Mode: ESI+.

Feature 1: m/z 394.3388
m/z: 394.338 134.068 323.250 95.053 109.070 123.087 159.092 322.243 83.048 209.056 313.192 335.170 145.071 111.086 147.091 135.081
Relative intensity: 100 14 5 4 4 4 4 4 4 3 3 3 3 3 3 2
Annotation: Small ions: 159.092 C10H11N2+, 135.081 C9H11O+. RT 7.3 min.

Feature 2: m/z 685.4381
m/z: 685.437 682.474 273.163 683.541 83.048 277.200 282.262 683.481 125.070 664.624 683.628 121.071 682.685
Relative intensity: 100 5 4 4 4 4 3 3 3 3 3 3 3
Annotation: The ion is C42H63NaO4P+. This ion alone may not settle the call. RT 7.3 min.

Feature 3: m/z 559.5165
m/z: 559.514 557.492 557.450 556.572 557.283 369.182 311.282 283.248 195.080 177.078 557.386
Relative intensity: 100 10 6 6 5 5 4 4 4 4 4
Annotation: Likely inorganic or metal-containing ion. This scan alone may not settle the call. RT 8.8 min.

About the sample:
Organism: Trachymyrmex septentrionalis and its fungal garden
Mass spectrometer: impact HD
This injection: material: fungus garden; latitude and longitude as deposited: 34.92 N, 79.35 W; extract: dichloromethane:methanol 2:1; chamber: top
Study: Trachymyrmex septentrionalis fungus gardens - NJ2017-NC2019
Keywords: Trachymyrmex septentrionalis, Fungus garden, Fungus-growing ants
Accession: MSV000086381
